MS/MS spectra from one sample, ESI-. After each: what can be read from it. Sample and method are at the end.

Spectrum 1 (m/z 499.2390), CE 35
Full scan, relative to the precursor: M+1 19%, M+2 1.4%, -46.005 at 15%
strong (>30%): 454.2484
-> Tentative formulas, best first: C25H41O6P2- (score 0.08, explains 38%). RT = 41.3 min

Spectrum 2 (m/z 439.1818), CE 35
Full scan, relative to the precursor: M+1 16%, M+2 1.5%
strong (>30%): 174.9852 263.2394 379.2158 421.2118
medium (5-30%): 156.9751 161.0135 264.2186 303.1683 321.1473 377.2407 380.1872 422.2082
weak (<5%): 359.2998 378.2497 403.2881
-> Tentative composition C18H31O12-. This scan alone may not settle the call. Much of the strong signal is not assigned to this ion. RT = 41.0 min

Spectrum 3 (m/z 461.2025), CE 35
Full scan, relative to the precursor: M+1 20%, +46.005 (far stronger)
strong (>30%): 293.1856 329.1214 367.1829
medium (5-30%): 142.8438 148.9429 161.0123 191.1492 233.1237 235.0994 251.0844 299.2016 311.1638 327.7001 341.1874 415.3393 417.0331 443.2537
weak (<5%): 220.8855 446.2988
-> Tentative composition C21H33O11-. This ion alone may not settle the call. Much of the strong signal is not assigned to this ion. RT = 39.4 min

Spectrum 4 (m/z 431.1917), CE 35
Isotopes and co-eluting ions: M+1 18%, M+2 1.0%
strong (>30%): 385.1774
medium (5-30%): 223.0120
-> Tentative composition C20H31O10-. This scan alone may not settle the call. Much of the strong signal is not assigned to this ion. RT = 38.7 min

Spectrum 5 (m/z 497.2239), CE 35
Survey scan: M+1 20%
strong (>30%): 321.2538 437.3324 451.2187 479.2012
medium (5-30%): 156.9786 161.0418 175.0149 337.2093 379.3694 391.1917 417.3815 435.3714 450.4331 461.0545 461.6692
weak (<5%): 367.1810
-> Tentative composition C21H37O13-. Much of the strong signal is not assigned to this ion. RT = 40.6 min

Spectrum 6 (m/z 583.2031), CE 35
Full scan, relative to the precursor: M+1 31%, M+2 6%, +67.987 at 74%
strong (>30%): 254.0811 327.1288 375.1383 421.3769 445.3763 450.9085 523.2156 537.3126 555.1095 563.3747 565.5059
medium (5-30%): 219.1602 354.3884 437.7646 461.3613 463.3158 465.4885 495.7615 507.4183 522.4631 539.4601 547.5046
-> Tentative composition C27H35O14-. Much of the strong signal is not assigned to this ion. RT = 37.5 min

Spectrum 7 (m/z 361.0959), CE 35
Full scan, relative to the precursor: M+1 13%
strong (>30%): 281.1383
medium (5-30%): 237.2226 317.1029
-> Tentative composition C15H21O8S-. (p = 0.54). RT = 37.6 min.
Annotated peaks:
  281.1383 C15H21O5- loss of SO3

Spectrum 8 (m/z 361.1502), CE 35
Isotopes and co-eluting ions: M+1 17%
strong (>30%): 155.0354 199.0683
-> Tentative composition C16H25O9-. Much of the strong signal is not assigned to this ion. RT = 40.0 min

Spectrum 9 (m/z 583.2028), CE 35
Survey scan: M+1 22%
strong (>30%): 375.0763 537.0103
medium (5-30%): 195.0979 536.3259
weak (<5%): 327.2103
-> Tentative composition C27H35O14-. This scan alone may not settle the call. RT = 38.0 min

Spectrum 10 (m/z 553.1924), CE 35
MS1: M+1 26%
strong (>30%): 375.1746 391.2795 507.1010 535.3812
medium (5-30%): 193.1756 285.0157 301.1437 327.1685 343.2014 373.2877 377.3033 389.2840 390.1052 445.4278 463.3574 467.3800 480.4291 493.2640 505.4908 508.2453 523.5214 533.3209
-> Tentative composition C26H33O13-. Much of the strong signal is not assigned to this ion. RT = 39.5 min

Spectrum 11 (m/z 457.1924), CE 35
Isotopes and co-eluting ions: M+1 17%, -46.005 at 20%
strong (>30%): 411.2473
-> Tentative composition C18H33O13-. This ion alone may not settle the call. Much of the strong signal is not assigned to this ion. RT = 38.5 min

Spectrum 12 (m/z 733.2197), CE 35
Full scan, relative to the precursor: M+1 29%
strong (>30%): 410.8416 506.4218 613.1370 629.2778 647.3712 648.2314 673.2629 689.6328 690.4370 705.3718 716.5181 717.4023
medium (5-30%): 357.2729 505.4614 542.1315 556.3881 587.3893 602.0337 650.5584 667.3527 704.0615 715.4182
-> Tentative composition C31H41O20-. Much of the strong signal is not assigned to this ion. RT = 40.4 min

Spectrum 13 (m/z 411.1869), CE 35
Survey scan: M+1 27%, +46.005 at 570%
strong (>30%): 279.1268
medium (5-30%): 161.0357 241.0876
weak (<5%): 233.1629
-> Tentative composition C17H31O11-. This scan alone may not settle the call. Much of the strong signal is not assigned to this ion. RT = 38.6 min

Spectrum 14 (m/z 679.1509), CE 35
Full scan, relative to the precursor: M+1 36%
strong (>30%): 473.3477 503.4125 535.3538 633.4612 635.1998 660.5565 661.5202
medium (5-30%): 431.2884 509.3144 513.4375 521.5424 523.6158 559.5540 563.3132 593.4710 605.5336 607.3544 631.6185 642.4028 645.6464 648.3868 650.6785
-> Tentative composition C30H31O18-. Much of the strong signal is not assigned to this ion. RT = 41.4 min

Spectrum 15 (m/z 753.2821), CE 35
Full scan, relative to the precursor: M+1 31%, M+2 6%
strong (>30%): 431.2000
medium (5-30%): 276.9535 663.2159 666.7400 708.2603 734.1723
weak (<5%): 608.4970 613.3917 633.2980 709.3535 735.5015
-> Mass differences fit CH3NO to 708.2603. Tentative formulas, best first: C45H41N2O9- (score 0.17, explains 34%). RT = 40.3 min

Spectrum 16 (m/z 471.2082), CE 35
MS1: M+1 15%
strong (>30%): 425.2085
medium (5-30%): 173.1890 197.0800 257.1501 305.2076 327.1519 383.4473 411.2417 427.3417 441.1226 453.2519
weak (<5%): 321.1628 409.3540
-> Tentative composition C19H35O13-. RT = 41.4 min

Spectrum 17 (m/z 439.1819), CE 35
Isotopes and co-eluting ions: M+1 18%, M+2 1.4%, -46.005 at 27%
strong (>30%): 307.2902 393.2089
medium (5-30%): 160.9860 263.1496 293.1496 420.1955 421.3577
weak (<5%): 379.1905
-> Tentative composition C18H31O12-. This scan alone may not settle the call. Much of the strong signal is not assigned to this ion. RT = 41.4 min

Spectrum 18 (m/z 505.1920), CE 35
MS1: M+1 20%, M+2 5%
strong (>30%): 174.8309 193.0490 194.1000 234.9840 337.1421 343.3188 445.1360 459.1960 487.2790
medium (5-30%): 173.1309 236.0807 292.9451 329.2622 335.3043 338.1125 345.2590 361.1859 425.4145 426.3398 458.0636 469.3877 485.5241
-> Tentative composition C22H33O13-. This scan alone may not settle the call. Much of the strong signal is not assigned to this ion. RT = 37.9 min

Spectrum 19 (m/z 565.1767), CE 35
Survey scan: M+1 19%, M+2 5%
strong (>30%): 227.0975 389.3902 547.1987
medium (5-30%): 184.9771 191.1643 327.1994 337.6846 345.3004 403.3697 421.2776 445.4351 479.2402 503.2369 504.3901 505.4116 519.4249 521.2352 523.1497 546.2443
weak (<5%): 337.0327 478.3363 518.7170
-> Tentative composition C23H33O16-. Much of the strong signal is not assigned to this ion. RT = 40.0 min

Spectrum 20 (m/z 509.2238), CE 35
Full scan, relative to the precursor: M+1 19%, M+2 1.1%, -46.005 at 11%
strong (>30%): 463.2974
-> Tentative composition C22H37O13-. This ion alone may not settle the call. Much of the strong signal is not assigned to this ion. RT = 40.1 min

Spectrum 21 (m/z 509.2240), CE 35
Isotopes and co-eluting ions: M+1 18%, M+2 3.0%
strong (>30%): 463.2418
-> Tentative composition C22H37O13-. This ion alone may not settle the call. Much of the strong signal is not assigned to this ion. RT = 38.4 min

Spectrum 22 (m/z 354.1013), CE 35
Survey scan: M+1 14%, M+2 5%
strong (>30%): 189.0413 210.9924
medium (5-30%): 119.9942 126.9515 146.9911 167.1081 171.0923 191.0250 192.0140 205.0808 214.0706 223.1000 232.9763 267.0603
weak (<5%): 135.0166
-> No confident match or formula. RT = 37.5 min

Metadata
Listed for the study as a whole: Petroselinum crispum, blank sample
Instrument: LTQ-FT (Thermo Fisher Scientific)
Run details: tissue: shoot; organism: Petroselinum crispum; treatment: cultivation shelf grown; cultivar: Paramount
Data set: LC-MS analysis of parsley
